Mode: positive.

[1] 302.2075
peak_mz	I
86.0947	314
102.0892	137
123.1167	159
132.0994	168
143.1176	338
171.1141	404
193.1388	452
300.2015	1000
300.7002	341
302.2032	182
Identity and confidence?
Composition C14H28N3O4+; not identified further. A better scan would help confirm this. Much of the strong signal is not assigned to this ion. Eluted at 2.5 min.

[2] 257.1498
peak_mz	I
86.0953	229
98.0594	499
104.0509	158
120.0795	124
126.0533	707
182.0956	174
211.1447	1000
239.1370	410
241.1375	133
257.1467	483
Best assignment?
Ion formula probably C12H21N2O4+. A better scan would help confirm this. Eluted at 2.5 min.

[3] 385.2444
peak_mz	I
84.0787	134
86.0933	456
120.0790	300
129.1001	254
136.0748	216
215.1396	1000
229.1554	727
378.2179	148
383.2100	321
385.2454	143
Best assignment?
Composition C18H33N4O5+; not identified further. A better scan would help confirm this. Eluted at 2.5 min.

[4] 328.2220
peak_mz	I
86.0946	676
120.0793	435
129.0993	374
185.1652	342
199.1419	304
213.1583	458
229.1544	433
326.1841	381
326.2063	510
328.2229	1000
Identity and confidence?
Composition C16H30N3O4+; not identified further. A better scan would help confirm this. Eluted at 2.5 min.

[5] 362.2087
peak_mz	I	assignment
116.0689	217
120.0794	514	C8H10N+
201.1387	74	C13H17N2+ loss of C6H11NO4
230.1177	87	C14H16NO2+ loss of C5H12N2O2
247.1447	619	C14H19N2O2+ loss of C5H9NO2
248.1481	94
263.1399	418	C17H17N3+•
345.1825	54
360.1971	60
362.2082	1000	precursor
Annotation?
Tentatively Val-Phe-Pro, CC(C)C(N)C(=O)NC(Cc1ccccc1)C(=O)N1CCCC1C(=O)O or a related isomer (C19H27N3O4, [M+H]+). Likely class: Carboxylic acids and derivatives. Eluted at 2.5 min.

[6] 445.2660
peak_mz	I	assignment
86.0947	1000
120.0822	221
129.1024	318	C6H13N2O+
136.0741	359
203.1385	479	C9H19N2O3+
215.1395	609	C10H19N2O3+
229.1492	272
243.1382	408	C16H19O2+
443.2494	342
445.2669	435	precursor
Best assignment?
C20H37N4O7+; most likely C20H36N4O7 as [M+H]+. No structure assigned. A better scan would help confirm this. Eluted at 2.5 min.

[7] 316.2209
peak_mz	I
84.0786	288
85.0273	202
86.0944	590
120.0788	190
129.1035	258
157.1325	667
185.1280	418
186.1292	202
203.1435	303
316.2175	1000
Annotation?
Not annotated. Eluted at 2.6 min.

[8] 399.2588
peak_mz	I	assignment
86.0952	193	C5H12N+
102.0549	57	C4H8NO2+
129.0999	130
171.0759	140	C7H11N2O3+
171.1134	116
215.1400	1000	C13H17N3+•
216.1422	85
284.1648	96	C18H22NO2+ loss of CH13N3O3
397.2365	80
399.2594	209	precursor
What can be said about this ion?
C19H35N4O5+; most likely C19H34N4O5 as [M+H]+. No structure assigned. A better scan would help confirm this. Eluted at 2.6 min.

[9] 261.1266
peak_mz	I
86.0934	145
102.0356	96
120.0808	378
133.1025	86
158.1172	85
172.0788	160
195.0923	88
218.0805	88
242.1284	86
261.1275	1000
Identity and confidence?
Ion formula probably C11H21N2O3S+. A better scan would help confirm this. Eluted at 2.6 min.

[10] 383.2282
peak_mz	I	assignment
86.0938	859
116.0692	617
120.0812	578	C8H10N+
127.0852	738	C6H11N2O+
136.0748	511	C8H10NO+
155.0819	895	C7H11N2O2+
215.1401	1000	C13H17N3+•
229.1533	524	C11H21N2O3+ loss of C7H10N2O2
268.1666	671
383.2270	888	precursor
What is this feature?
C18H31N4O5+; most likely C18H30N4O5 as [M+H]+. No structure assigned. Eluted at 2.6 min.

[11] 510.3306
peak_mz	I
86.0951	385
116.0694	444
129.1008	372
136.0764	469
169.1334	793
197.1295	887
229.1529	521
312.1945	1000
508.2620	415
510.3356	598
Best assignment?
Low-mass fragments fit 169.1334 C9H17N2O+, 116.0694 C5H10NO2+, 86.0951 C5H12N+. Possible markers: 86.0951 (leucine or isoleucine immonium). Eluted at 2.7 min.

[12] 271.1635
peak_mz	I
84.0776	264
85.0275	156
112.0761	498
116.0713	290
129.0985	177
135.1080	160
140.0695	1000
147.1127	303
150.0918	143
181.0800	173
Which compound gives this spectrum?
Composition C13H23N2O4+; not identified further. A better scan would help confirm this. Eluted at 2.7 min.

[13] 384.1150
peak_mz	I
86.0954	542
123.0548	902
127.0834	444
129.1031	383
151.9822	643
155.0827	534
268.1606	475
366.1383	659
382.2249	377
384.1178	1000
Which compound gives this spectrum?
Low-mass fragments fit 86.0954 C5H12N+. Possible markers: 86.0954 (leucine or isoleucine immonium). Eluted at 2.7 min.

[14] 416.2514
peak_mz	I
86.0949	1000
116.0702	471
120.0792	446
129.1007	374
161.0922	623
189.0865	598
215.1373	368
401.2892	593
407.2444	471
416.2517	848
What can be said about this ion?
Low-mass fragments fit 116.0702 C5H10NO2+. Eluted at 2.7 min.

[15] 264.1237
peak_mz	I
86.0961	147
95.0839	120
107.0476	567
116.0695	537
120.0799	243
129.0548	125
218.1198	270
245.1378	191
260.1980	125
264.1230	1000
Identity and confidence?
C14H18NO4+; most likely C14H17NO4 as [M+H]+. No structure assigned. Eluted at 2.7 min.

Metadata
Sample origin: Mus musculus
MS platform: maXis
Health: NASH, obesity, CD8KO
Strain: C57Bl/6
Material: feces
Time: 6 months
Treatment: high-fat diet
Genotype: Cd8a knockout
Method: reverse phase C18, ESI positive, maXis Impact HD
Antibiotics: none
Extract: ethanol-water (9:1)
Study: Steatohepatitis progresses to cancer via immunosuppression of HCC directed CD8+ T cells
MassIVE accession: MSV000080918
